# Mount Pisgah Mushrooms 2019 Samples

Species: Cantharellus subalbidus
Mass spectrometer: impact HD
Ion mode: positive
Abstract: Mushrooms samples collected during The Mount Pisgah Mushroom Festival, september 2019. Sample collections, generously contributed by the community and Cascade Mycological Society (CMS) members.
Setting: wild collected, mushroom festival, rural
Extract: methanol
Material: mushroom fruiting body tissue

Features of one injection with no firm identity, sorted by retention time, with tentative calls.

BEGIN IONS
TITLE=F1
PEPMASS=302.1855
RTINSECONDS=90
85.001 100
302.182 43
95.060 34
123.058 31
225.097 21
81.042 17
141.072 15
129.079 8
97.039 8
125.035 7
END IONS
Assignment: By mass alone: 97.039 C4H5N2O+, 95.060 C5H7N2+.

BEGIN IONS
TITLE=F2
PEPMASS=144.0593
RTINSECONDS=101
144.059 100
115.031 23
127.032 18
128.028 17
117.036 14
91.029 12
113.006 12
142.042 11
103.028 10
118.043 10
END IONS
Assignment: Precursor loses NH3 to 127.032.

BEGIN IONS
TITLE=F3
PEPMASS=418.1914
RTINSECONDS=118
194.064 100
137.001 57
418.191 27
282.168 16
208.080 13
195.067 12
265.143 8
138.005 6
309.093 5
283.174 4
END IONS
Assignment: Unassigned.

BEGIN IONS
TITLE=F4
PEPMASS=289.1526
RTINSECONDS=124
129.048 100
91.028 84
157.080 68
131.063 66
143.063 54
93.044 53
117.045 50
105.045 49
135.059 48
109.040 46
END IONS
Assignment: By mass alone: 109.040 C5H5N2O+, 105.045 C6H5N2+.

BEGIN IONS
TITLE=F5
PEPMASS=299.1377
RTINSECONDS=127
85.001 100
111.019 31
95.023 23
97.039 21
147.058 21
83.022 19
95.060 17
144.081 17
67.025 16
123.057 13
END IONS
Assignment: By mass alone: 144.081 C10H10N+, 95.060 C5H7N2+.

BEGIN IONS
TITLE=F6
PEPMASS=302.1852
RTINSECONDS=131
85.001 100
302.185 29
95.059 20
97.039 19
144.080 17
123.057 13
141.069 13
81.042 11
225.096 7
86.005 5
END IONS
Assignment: By mass alone: 144.080 C10H10N+, 141.069 C11H9+, 97.039 C4H5N2O+.

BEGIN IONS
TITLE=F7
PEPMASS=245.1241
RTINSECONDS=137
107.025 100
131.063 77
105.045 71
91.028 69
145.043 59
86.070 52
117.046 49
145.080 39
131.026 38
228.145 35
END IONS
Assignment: Unassigned.

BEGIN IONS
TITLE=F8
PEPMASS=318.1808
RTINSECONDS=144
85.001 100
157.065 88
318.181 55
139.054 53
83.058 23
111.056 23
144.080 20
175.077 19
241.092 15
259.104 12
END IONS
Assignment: By mass alone: 144.080 C10H10N+, 111.056 C5H7N2O+.

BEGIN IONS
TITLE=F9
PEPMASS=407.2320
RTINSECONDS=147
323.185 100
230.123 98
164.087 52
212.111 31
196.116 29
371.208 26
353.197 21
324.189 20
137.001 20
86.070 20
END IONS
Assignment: No confident match or formula.

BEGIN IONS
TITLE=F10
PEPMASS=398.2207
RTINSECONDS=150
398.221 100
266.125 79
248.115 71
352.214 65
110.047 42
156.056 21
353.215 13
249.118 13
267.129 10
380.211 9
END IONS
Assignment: Precursor loses CH2O2 to 352.214.

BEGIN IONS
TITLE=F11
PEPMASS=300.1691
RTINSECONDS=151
97.039 100 C4H5N2O+
300.169 24 C15H23N3NaO2+ (precursor)
85.002 18
124.016 15
144.081 11 C10H10N+
110.047 9
145.028 6 C9H5O2+
98.042 5
278.132 3
79.027 3
END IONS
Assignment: Best ion formula, uncertain: C15H23N3NaO2+.

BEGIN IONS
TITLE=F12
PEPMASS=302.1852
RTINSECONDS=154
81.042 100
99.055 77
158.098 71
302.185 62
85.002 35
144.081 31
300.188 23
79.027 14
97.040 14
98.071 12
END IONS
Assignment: By mass alone: 144.081 C10H10N+, 99.055 C4H7N2O+, 97.040 C4H5N2O+.

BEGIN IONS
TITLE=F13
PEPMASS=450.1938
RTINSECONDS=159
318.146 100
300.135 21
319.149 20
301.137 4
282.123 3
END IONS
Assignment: Unassigned.

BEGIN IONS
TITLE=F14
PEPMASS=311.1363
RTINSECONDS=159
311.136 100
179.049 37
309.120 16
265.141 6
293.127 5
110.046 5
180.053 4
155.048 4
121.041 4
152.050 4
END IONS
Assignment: Not annotated.

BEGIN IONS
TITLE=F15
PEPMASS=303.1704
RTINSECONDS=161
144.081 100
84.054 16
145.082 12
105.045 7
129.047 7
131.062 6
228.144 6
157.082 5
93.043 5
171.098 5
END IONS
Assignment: By mass alone: 144.081 C10H10N+, 105.045 C6H5N2+.

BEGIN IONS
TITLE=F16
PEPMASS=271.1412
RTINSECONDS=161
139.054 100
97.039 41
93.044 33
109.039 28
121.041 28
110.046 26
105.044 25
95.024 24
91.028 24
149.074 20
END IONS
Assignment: By mass alone: 109.039 C5H5N2O+, 105.044 C6H5N2+, 95.024 C4H3N2O+, 93.044 C5H5N2+, 91.028 C5H3N2+.

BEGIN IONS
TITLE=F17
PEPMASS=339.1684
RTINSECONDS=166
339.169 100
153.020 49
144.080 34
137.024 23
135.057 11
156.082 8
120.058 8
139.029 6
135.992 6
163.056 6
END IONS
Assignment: By mass alone: 156.082 C11H10N+, 144.080 C10H10N+.

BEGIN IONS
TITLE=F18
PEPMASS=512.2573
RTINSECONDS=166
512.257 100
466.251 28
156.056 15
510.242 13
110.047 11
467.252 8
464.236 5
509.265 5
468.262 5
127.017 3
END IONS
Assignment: Precursor loses CH2O2 to 466.251.

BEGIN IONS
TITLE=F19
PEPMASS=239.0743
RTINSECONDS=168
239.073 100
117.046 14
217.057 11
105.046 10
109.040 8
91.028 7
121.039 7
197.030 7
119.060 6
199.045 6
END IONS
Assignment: No annotation.

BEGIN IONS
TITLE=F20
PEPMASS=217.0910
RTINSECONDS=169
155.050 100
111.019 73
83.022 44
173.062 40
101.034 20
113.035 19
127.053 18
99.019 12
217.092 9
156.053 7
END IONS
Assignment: By mass alone: 101.034 C3H5N2O2+, 99.019 C3H3N2O2+.

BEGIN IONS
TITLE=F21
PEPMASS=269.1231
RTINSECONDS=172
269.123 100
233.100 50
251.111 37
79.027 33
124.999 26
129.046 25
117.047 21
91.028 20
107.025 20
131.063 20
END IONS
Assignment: Precursor loses H2O to 251.111.

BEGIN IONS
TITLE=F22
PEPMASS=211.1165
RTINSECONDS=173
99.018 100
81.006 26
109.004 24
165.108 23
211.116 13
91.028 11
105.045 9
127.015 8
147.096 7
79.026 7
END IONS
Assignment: By mass alone: 99.018 C3H3N2O2+.

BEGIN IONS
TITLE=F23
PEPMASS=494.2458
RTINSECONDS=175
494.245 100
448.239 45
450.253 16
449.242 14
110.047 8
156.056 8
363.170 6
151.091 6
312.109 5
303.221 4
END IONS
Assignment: Precursor loses CO2 to 450.253, CH2O2 to 448.239.

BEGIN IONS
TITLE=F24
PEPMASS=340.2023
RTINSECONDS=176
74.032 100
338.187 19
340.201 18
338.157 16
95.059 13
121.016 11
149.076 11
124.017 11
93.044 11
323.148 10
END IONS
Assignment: Unassigned.

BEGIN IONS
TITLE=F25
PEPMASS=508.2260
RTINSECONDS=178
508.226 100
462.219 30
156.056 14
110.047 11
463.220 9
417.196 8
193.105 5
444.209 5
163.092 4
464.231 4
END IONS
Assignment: Precursor loses CH2O2 to 462.219, CH2O2 + H2O to 444.209.

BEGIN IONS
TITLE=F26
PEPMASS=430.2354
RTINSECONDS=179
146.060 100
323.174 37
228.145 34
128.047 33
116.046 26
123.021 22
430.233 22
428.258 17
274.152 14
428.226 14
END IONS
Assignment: Unassigned.

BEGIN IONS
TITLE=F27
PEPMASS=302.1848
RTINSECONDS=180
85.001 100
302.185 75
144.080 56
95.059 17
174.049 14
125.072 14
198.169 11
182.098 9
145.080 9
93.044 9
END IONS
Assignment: By mass alone: 144.080 C10H10N+.

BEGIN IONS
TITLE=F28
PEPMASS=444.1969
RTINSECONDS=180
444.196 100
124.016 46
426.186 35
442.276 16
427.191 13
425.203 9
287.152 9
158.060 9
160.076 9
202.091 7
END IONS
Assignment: Precursor loses H2O to 426.186.

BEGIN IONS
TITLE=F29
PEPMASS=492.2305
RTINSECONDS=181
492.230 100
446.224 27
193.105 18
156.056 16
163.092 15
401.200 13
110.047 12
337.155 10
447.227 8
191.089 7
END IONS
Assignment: Precursor loses CH2O2 to 446.224.

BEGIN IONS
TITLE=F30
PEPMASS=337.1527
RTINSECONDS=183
337.153 100 C18H22N2NaO3+ (precursor)
293.125 24 C16H18N2NaO2+ (loss of C2H4O)
139.018 12
321.161 11
320.176 10
319.142 10 C18H20N2NaO2+ (loss of H2O)
111.020 8
322.191 7
303.145 7
131.065 7
END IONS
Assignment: Best ion formula, uncertain: C18H22N2NaO3+.
